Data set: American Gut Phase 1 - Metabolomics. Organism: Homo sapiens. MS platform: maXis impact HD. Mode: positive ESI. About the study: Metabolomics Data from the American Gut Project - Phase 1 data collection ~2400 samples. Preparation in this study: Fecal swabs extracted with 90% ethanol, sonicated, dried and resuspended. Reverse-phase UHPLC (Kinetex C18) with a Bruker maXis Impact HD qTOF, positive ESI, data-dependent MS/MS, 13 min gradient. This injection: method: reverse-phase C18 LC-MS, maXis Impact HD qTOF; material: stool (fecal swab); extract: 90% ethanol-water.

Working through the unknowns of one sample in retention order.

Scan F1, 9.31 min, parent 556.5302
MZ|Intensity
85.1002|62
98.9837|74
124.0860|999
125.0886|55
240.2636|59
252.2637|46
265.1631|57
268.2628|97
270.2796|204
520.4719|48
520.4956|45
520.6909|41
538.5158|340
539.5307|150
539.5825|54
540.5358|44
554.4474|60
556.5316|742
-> Ion formula probably C34H70NO4+.

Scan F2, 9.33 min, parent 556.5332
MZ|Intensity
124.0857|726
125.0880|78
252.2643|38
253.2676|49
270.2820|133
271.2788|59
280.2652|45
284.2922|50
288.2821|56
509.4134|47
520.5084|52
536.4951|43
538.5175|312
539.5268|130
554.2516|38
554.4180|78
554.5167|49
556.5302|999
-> Ion formula C34H70NO4+; adduct and structure open. A better scan would help confirm this.

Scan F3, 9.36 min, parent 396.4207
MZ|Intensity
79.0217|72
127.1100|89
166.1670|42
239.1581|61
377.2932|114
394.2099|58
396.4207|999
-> Ion formula probably C26H54NO+. A better scan would help confirm this.

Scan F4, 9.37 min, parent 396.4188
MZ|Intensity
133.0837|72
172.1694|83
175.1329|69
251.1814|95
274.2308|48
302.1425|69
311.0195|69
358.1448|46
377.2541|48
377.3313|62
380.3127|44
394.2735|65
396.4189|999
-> Ion formula probably C26H54NO+. A better scan would help confirm this.

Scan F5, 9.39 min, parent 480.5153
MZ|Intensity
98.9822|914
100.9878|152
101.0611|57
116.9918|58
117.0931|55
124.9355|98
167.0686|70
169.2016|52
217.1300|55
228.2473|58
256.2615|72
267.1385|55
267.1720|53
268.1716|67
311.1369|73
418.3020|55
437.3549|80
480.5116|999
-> Ion formula probably C32H66NO+. A better scan would help confirm this.

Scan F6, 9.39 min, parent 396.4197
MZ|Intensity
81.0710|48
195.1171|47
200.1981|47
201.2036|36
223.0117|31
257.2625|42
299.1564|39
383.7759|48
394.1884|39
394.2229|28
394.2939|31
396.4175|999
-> Ion formula probably C26H54NO+. A better scan would help confirm this.

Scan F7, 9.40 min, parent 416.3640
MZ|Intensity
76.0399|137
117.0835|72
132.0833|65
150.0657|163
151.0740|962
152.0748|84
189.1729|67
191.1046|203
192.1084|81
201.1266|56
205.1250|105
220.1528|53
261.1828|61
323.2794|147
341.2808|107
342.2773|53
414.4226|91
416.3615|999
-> Small ions: 76.0399 C2H6NO2+. Ranked ion formulas (unconfirmed): C26H46N3O+ 0.08.

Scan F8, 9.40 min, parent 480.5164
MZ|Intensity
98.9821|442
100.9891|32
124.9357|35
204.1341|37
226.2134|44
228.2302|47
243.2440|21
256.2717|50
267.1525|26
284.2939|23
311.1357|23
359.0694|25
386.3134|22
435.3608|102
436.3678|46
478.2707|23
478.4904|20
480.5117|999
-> Ion formula probably C32H66NO+. A better scan would help confirm this.

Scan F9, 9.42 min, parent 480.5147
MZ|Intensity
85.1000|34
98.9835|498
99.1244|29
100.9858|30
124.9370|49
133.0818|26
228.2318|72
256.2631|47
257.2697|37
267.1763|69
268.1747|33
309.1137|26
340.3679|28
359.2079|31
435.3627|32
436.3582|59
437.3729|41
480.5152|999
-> Ion formula probably C32H66NO+. A better scan would help confirm this.

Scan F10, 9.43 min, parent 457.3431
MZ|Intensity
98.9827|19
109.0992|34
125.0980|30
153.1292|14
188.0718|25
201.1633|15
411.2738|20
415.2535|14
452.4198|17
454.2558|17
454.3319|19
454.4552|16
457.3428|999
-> Ion formula probably C28H45N2O3+. A better scan would help confirm this.

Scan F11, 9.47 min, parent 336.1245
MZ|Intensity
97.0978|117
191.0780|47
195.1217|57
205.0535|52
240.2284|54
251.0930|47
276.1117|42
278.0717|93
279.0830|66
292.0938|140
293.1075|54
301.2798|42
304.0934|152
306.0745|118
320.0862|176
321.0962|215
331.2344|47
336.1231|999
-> Ion formula probably C20H18NO4+.

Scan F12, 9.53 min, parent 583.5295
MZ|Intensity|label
125.0971|44|
135.1153|60|
185.1508|49|
247.2389|119|
265.2524|404|C18H33O+
266.2546|78|
283.2633|999|C18H35O2+
284.2660|154|
299.2623|105|
529.5022|80|
547.5083|110|C36H67O3+ loss of 2 H2O
580.2499|42|
-> Likely formula C36H70O5 ([M+H]+, ion C36H71O5+). A better scan would help confirm this. Confidence 0.76.
Candidates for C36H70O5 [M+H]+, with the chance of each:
- 12-(12-hydroxyoctadecanoyloxy)octadecanoic acid, CCCCCCC(O)CCCCCCCCCCC(=O)OC(CCCCCC)CCCCCCCCCCC(=O)O: 0.13
- 12-(7-hydroxyoctadecanoyloxy)octadecanoic acid, CCCCCCCCCCCC(O)CCCCCC(=O)OC(CCCCCC)CCCCCCCCCCC(=O)O: 0.05
- 2-(2-hexadecanoyloxyethoxy)ethyl hexadecanoate, CCCCCCCCCCCCCCCC(=O)OCCOCCOC(=O)CCCCCCCCCCCCCCC: 0.05
- other: 0.77

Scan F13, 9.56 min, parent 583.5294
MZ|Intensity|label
121.0982|44|
123.1165|84|C9H15+
135.1147|63|
153.1272|44|C10H17O+
195.1708|53|
209.1886|51|C14H25O+
241.2190|43|
247.2444|152|
265.2513|716|C18H33O+
266.2530|78|
283.2619|999|C18H35O2+
284.2649|302|
285.2700|67|
299.2546|93|
529.4887|80|
547.5098|114|C36H67O3+ loss of 2 H2O
548.4989|41|
-> Likely formula C36H70O5 ([M+H]+, ion C36H71O5+). A better scan would help confirm this. Confidence 0.73.
Candidates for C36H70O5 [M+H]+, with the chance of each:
- 12-(7-hydroxyoctadecanoyloxy)octadecanoic acid, CCCCCCCCCCCC(O)CCCCCC(=O)OC(CCCCCC)CCCCCCCCCCC(=O)O: 0.34
- 12-(12-hydroxyoctadecanoyloxy)octadecanoic acid, CCCCCCC(O)CCCCCCCCCCC(=O)OC(CCCCCC)CCCCCCCCCCC(=O)O: 0.22
- 4-(12-hydroxyoctadecanoyloxy)octadecanoic acid, CCCCCCCCCCCCCCC(CCC(=O)O)OC(=O)CCCCCCCCCCC(O)CCCCCC: 0.03
- other: 0.41

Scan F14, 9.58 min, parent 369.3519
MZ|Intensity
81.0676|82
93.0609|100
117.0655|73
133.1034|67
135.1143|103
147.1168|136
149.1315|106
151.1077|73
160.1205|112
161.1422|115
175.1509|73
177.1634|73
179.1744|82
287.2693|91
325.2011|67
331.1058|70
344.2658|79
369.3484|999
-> Ion formula C27H45+; adduct and structure open. A better scan would help confirm this.

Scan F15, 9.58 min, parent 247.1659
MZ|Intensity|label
124.0518|98|
124.0868|999|C6H10N3+
125.0934|83|
148.0872|89|C8H10N3+ loss of C4H9N3
149.0859|201|
165.1104|50|
166.1208|86|
189.1091|68|
202.2175|74|
247.1668|296|C12H19N6+ precursor
-> Ion formula C12H19N6+; adduct and structure open. A better scan would help confirm this. Confidence 0.97.

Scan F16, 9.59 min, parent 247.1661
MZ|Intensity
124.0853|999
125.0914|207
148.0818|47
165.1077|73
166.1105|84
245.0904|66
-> Ion formula C12H19N6+; adduct and structure open. A better scan would help confirm this. Some main peaks are unassigned, so the spectrum may be mixed.

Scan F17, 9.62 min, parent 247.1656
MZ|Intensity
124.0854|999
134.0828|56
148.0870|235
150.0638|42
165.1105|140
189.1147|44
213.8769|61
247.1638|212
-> Ion formula probably C12H19N6+. A better scan would help confirm this. Some main peaks are unassigned, so the spectrum may be mixed.

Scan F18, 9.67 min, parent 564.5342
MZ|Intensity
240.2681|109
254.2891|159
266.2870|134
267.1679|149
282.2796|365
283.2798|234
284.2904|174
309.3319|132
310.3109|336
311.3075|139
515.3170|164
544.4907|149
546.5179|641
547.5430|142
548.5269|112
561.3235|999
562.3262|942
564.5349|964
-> Ion formula probably C36H70NO3+. Some main peaks are unassigned, so the spectrum may be mixed.

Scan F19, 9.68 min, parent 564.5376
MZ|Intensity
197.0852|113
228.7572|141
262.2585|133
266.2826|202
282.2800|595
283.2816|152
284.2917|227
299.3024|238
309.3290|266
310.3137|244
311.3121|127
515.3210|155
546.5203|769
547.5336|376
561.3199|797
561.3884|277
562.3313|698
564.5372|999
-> Ion formula C36H70NO3+; adduct and structure open. A better scan would help confirm this. Some main peaks are unassigned, so the spectrum may be mixed.

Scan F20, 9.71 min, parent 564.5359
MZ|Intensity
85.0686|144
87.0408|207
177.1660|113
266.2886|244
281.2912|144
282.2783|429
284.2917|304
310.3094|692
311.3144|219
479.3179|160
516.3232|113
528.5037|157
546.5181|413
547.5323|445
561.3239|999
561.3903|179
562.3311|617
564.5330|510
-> Ion formula probably C36H70NO3+. Some main peaks are unassigned, so the spectrum may be mixed.

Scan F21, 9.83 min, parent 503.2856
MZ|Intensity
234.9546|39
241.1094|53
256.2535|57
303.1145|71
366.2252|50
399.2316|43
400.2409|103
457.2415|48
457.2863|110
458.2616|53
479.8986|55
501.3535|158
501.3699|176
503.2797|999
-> Losses from the precursor: CH3NO to 458.2616, C2H6O to 457.2415.

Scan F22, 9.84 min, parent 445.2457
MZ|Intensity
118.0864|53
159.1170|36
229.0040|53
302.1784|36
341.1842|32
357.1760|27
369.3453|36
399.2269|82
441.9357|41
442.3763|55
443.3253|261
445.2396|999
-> Small ions: 159.1170 C12H15+, 118.0864 C5H12NO2+.

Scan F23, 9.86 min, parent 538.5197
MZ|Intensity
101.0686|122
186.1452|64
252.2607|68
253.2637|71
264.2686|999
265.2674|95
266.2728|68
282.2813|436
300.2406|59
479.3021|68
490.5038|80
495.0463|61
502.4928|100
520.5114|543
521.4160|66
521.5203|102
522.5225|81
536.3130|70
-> Ion formula C34H68NO3+; adduct and structure open. A better scan would help confirm this.

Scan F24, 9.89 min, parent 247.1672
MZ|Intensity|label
124.0860|999|C6H10N3+
125.0838|100|
137.0757|55|
189.1111|100|
206.1368|86|
247.1668|259|C12H19N6+ precursor
-> Ion formula probably C12H19N6+. Confidence 0.74.

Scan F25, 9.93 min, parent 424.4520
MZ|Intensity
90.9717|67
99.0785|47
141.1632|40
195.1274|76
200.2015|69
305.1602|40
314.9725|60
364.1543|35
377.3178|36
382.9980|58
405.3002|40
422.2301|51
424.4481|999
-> Ion formula probably C28H58NO+. A better scan would help confirm this.
